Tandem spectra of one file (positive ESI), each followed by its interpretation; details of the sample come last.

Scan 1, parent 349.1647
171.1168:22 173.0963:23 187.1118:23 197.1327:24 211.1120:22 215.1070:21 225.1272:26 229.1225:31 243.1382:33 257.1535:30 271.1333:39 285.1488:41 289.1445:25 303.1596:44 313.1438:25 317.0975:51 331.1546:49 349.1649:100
Mass differences fit H2O to 331.1546, 2 H2O to 313.1438, CH2O2 to 303.1596, CH2O2 + H2O to 285.1488. Likely formula C19H24O6 ([M+H]+, ion C19H25O6+). Elutes at 6.7 min.

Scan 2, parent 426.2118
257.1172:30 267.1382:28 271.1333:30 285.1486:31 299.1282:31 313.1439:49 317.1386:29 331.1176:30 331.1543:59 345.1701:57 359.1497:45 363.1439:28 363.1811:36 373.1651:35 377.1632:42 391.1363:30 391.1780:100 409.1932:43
Likely formula C21H28O8 ([M+NH4]+, ion C21H32NO8+). Elutes at 6.7 min.

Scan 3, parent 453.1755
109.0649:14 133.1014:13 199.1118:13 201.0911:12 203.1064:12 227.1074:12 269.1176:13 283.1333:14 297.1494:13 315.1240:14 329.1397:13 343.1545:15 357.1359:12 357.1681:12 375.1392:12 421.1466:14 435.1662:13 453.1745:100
Mass differences fit H2O to 435.1662. Fragments: 343.1545 C20H23O5+, 315.1240 C18H19O5+, 283.1333 C18H19O3+, 109.0649 C7H9O+. Ion formula probably C22H29O10+. Elutes at 6.7 min.

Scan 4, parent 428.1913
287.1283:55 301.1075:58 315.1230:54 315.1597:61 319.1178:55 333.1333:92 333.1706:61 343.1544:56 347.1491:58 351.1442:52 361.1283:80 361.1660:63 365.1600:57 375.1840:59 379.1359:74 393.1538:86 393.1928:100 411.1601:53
Mass differences fit H2O + NH3 to 393.1538. Likely formula C20H26O9 ([M+NH4]+, ion C20H30NO9+). Elutes at 6.9 min.

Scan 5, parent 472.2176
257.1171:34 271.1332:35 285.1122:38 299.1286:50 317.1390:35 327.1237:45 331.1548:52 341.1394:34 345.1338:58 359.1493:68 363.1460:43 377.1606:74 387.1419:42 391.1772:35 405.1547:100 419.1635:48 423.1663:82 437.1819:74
Mass differences fit H2O + NH3 to 437.1819. Peaks explained: 437.1819 C22H29O9+, 423.1663 C21H27O9+, 405.1547 C21H25O8+, 377.1606 C20H25O7+, 359.1493 C20H23O6+, 345.1338 C19H21O6+. Likely formula C22H30O10 ([M+NH4]+, ion C22H34NO10+). Elutes at 6.9 min.

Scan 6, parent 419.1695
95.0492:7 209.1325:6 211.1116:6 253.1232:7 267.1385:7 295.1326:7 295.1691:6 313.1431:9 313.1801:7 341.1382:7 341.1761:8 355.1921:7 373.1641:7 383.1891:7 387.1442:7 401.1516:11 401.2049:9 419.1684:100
Mass differences fit CH4O to 387.1442, CH2O2 to 373.1641. Ion formula probably C22H27O8+. This scan alone may not settle the call. Elutes at 6.9 min.

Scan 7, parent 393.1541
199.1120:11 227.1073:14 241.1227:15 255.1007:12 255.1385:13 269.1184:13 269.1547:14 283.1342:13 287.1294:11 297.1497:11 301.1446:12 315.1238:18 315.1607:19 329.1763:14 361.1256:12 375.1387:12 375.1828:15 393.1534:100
Likely formula C20H24O8 ([M+H]+, ion C20H25O8+). Elutes at 6.9 min.

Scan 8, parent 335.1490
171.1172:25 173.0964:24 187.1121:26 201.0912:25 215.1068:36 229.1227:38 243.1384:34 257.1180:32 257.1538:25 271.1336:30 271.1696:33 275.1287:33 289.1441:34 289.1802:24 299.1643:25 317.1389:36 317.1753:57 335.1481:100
Mass differences fit H2O to 317.1389, CH2O2 to 289.1441, C2H4O2 to 275.1287, CH2O2 + H2O to 271.1336. Likely formula C18H22O6 ([M+H]+, ion C18H23O6+). Elutes at 7.0 min.

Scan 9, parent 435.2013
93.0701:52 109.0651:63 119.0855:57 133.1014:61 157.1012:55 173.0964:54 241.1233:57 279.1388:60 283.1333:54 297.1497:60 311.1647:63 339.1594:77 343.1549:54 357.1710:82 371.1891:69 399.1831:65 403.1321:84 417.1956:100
Likely formula C23H30O8 ([M+H]+, ion C23H31O8+). This scan alone may not settle the call. Elutes at 7.0 min.

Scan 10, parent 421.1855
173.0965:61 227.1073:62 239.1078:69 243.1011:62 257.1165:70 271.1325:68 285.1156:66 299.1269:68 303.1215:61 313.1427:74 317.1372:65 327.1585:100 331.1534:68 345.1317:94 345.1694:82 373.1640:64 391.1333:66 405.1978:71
Ion formula probably C22H29O8+. Elutes at 7.1 min.

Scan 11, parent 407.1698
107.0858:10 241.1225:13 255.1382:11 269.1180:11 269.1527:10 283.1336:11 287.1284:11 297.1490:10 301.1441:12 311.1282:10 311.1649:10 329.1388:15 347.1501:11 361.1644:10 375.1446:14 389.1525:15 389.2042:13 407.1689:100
Mass differences fit CH4O to 375.1446, CH2O2 to 361.1644. Peaks explained: 375.1446 C20H23O7+, 329.1388 C19H21O5+. Likely formula C21H26O8 ([M+H]+, ion C21H27O8+). Elutes at 7.1 min.

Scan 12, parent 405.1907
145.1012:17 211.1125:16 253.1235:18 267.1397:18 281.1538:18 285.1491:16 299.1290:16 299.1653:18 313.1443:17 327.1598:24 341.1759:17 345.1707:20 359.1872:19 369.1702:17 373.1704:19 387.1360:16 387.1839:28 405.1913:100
Mass differences fit 2 H2O to 369.1702, C2H4O2 to 345.1707, CH2O2 + H2O to 341.1759. Likely formula C22H28O7 ([M+H]+, ion C22H29O7+). Elutes at 7.2 min.

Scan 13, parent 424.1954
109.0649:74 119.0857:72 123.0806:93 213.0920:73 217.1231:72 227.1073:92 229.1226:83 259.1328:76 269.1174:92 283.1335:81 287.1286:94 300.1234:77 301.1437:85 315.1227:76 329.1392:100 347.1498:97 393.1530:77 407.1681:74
Probably not a sample metabolite as such: calcium adduct ion, CaC15H37O9Na+. Elutes at 7.2 min.

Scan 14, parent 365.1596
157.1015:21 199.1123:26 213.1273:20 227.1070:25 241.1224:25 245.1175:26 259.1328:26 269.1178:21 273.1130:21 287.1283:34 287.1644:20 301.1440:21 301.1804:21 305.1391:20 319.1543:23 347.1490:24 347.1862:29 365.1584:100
Mass differences fit H2O to 347.1490, CH2O2 to 319.1543, C2H4O2 to 305.1391, CH2O2 + H2O to 301.1440. Assigned ions: 287.1283 C17H19O4+, 259.1328 C16H19O3+. Likely formula C19H24O7 ([M+H]+, ion C19H25O7+). Elutes at 7.2 min.

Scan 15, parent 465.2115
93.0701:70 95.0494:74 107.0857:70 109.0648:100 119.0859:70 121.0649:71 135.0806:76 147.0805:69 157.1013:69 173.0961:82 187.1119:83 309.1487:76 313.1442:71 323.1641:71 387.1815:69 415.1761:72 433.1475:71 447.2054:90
Ion formula probably C24H33O9+. Elutes at 7.3 min.
Structure candidates for C24H32O9 [M+H]+, most likely first: 13% Renillafoulin A, CC(=O)OC1CCC(C)=CC2OC(=O)C(C)C2(O)C(OC(C)=O)C2C(C)(O)C(=O)C=CC12C | 87% something else

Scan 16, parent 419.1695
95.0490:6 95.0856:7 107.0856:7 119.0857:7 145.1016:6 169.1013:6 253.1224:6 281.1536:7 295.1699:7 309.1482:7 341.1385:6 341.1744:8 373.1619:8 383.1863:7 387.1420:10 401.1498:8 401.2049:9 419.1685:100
Ion formula probably C22H27O8+. This scan alone may not settle the call. Elutes at 7.4 min.

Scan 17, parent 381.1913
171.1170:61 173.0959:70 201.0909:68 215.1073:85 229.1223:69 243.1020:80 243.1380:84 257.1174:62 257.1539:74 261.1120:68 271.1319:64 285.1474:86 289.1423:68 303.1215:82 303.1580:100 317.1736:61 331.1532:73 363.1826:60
Likely formula C20H28O7 ([M+H]+, ion C20H29O7+). This scan alone may not settle the call. Elutes at 7.4 min.

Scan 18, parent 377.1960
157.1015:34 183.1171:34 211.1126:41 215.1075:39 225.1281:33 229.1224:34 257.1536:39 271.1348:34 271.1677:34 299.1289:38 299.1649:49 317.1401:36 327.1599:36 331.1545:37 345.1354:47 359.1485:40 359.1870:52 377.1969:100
Mass differences fit C2H6O to 331.1545. Likely formula C21H28O6 ([M+H]+, ion C21H29O6+). Elutes at 7.4 min.
Structure candidates for C21H28O6 [M+H]+, most likely first: 15% COC1=C(C)C2CC(=O)OC3CC4C(C)CC(=O)C(O)C4(C)C(C1=O)C32C | 85% something else

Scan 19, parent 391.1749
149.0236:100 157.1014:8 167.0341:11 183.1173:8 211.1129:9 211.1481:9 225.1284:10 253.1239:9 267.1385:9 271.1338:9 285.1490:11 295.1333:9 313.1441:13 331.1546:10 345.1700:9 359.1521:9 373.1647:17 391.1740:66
Mass differences fit H2O to 373.1647. Likely formula C21H26O7 ([M+H]+, ion C21H27O7+). Elutes at 7.4 min.

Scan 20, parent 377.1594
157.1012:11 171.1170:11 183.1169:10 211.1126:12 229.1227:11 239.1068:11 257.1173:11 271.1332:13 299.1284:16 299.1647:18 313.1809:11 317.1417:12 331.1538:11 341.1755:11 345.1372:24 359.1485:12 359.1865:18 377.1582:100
Mass differences fit H2O to 359.1485, CH2O2 to 331.1538. The ion is C20H25O7+. May be an in-source fragment. Elutes at 7.5 min.

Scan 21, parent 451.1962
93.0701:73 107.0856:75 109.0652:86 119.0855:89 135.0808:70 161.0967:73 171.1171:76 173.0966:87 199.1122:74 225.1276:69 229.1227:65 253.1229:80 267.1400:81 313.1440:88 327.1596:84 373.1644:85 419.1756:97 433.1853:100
Mass differences fit H2O to 433.1853. Fragment formulas: 433.1853 C23H29O8+, 313.1440 C19H21O4+, 119.0855 C9H11+, 109.0652 C7H9O+. Ion formula probably C23H31O9+. Elutes at 7.5 min.

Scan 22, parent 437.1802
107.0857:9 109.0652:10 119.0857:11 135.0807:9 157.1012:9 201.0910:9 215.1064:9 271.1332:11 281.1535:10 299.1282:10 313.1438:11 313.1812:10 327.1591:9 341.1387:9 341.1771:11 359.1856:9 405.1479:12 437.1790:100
Likely formula C22H28O9 ([M+H]+, ion C22H29O9+). This scan alone may not settle the call. Elutes at 7.6 min.

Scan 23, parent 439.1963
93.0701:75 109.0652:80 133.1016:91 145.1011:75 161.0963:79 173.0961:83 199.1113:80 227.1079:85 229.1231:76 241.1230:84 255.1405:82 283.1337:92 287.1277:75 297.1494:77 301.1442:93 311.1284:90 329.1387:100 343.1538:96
Likely formula C22H30O9 ([M+H]+, ion C22H31O9+). Elutes at 7.7 min.

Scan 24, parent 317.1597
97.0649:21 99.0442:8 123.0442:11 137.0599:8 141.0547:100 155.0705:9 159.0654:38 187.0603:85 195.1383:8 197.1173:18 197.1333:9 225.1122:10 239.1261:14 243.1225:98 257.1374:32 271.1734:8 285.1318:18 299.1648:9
Likely formula C15H24O7 ([M+H]+, ion C15H25O7+). Elutes at 7.8 min.

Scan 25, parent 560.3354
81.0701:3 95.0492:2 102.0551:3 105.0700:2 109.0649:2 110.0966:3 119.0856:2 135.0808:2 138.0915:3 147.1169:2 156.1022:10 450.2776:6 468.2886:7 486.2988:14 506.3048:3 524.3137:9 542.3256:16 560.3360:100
Mass differences fit H2O to 542.3256, 2 H2O to 524.3137, 3 H2O to 506.3048. By mass alone: 156.1022 C8H14NO2+, 147.1169 C11H15+, 138.0915 C8H12NO+, 135.0808 C9H11O+, 110.0966 C7H12N+, 109.0649 C7H9O+, 102.0551 C4H8NO2+, 81.0701 C6H9+. Tentative formulas, best first: C28H51NO8P+, score 0.87; C33H47NNaO5+, score 0.11. If right, neutral C28H50NO8P, [M+H]+. Elutes at 7.8 min.

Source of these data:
Source given for the study: environmental samples
Instrument: Q Exactive
Sample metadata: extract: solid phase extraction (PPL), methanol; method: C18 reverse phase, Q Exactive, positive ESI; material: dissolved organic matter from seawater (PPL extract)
Data set: Lab ETNP 2017 and 2018
Repository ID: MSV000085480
